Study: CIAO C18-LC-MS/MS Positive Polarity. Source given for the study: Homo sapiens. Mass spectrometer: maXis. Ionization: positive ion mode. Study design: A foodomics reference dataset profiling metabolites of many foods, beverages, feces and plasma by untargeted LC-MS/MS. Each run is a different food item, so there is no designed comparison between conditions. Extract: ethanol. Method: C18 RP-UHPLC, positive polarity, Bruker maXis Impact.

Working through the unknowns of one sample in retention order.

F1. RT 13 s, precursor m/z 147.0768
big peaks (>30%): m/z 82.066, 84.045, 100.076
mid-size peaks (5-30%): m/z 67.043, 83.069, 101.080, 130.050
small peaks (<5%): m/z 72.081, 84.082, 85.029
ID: The ion is C5H11N2O3+.

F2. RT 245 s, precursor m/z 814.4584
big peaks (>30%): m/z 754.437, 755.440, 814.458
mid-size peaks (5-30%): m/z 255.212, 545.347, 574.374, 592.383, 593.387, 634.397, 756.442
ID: Losses from the precursor: C2H4O2 to 754.437, C6H12O6 to 634.397. No formula scored well. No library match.

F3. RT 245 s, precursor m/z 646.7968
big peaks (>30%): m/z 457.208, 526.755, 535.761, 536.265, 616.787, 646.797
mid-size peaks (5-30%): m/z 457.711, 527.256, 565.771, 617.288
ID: Losses from the precursor: CH2O to 616.787. No formula scored well. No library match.

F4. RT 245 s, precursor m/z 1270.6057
big peaks (>30%): m/z 1210.585 [C56H92NO27+ loss of C2H4O2], 1270.603 [C58H96NO29+ precursor]
mid-size peaks (5-30%): m/z 1090.540, 1211.582, 1212.600 [C56H94NO27+ loss of C2H2O2]
small peaks (<5%): m/z 1030.522 [C50H80NO21+], 1031.516, 1048.526 [C46H82NO25+], 1091.550, 1108.558 [C52H86NO24+]
ID: C58H96NO29+; most likely C58H95NO29 as [M+H]+. No structure assigned. Likely class: Steroids and steroid derivatives. Estimated probability 0.88.
Candidates for C58H95NO29 [M+H]+, with the chance of each: Esculeoside A, CC(=O)OC1CC(COC2OC(CO)C(O)C(O)C2O)CNC12OC1CC3C4CCC5CC(OC6OC(CO)C(OC7OC(CO)C(O)C(OC8OCC(O)C(O)C8O)C7OC7OC(CO)C(O)C(O)C7O)C(O)C6O)CCC5(C)C4CCC3(C)C1C2C, p=0.47; CC(=O)OC1C(OC2OC(CO)C(O)C(O)C2O)C(C)CNC12OC1CC3C4CCC5CC(OC6OC(CO)C(OC7OC(CO)C(O)C(OC8OCC(O)C(O)C8O)C7OC7OC(CO)C(O)C(O)C7O)C(O)C6O)CCC5(C)C4CCC3(C)C1C2C, p=0.09; CC(=O)OC1CC(COC2OC(CO)C(O)C(O)C2O)CNC12OC1CC3C4CCC5CC(OC6OC(CO)C(OC7OC(CO)C(OC8OCC(O)C(O)C8O)C(O)C7OC7OC(CO)C(O)C(O)C7O)C(O)C6O)CCC5(C)C4CCC3(C)C1C2C, p=0.09; CC(=O)OC1CC(COC2OC(CO)C(O)C(O)C2O)CNC12OC1CC3C4CCC5CC(OC6OC(CO)C(OC7OC(CO)C(O)C(O)C7OC7OC(CO)C(O)C(OC8OCC(O)C(O)C8O)C7O)C(O)C6O)CCC5(C)C4CCC3(C)C1C2C, p=0.06; not listed, p=0.29

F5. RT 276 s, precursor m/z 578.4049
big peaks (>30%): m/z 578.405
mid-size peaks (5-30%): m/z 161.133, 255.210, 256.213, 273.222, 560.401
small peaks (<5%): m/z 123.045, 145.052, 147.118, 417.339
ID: The ion is C33H56NO7+. This scan alone may not settle the call.

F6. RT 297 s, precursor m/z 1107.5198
big peaks (>30%): m/z 1107.518 [C50H84NaO25+ precursor]
mid-size peaks (5-30%): m/z 363.090 [C12H20NaO11+], 767.415
small peaks (<5%): m/z 85.028 [C4H5O2+], 165.091 [C10H13O2+], 273.096 [C10H18NaO7+], 293.123, 323.144 [C24H19O+], 365.098, 768.421
ID: Likely Capsianoside ii, C=CC(C)(CCC=C(C)CCC=C(C)CCC=C(C)COC1OC(C)C(O)C(OC2OC(COC3OC(C)C(O)C(O)C3O)C(O)C(O)C2O)C1O)OC1OC(CO)C(O)C(O)C1OC1OC(CO)C(O)C(O)C1O or a close isomer (C50H84O25, [M+Na]+). Likely class: Prenol lipids. This ion alone may not settle the call. Estimated probability 0.70.

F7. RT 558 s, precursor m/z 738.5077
big peaks (>30%): m/z 304.264 [C20H34NO+], 306.279 [C20H36NO+], 335.259 [C21H35O3+], 337.275 [C21H37O3+], 599.504 [C39H67O4+]
mid-size peaks (5-30%): m/z 123.041, 209.081, 305.266, 307.282, 600.506
ID: C41H73NO8P+; most likely C41H72NO8P as [M+H]+. No structure assigned. Likely class: Glycerophospholipids. Estimated probability 0.79.
Candidates for C41H72NO8P [M+H]+, with the chance of each: LNAPE 36:5|LNAPE 18:2/N-18:3, CCC=CCC=CCC=CCCCCCCCC(=O)NCCOP(=O)(O)OCC(O)COC(=O)CCCCCCCC=CCC=CCCCCC, p=0.30; CCCCCC=CCC=CCCCCCCCC(=O)OCC(COP(=O)(O)NCC=O)OC(=O)CCCCCCCC=CCC=CCCCCC, p=0.03; not listed, p=0.67

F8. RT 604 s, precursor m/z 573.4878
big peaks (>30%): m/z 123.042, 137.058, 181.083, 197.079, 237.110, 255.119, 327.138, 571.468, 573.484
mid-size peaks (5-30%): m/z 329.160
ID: No formula scored well. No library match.

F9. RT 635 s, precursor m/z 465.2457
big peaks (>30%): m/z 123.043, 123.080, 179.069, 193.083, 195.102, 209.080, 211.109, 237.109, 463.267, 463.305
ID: No formula scored well. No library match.

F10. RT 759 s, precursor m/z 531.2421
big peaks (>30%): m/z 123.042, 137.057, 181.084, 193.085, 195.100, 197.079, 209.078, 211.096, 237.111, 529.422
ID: Formula candidates: C23H40NaO12+ 0.08. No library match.

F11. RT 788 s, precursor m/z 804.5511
big peaks (>30%): m/z 146.982 [C2H5NaO4P+], 599.503, 621.485, 622.489, 745.476 [C41H71NaO8P+ loss of C3H9N], 746.480, 804.550 [C44H80NNaO8P+ precursor]
mid-size peaks (5-30%): m/z 86.097 [C5H12N+], 600.506, 623.492
ID: Tentatively the lipid PC 36:4 (C44H80NO8P, [M+Na]+). Estimated probability 0.59.
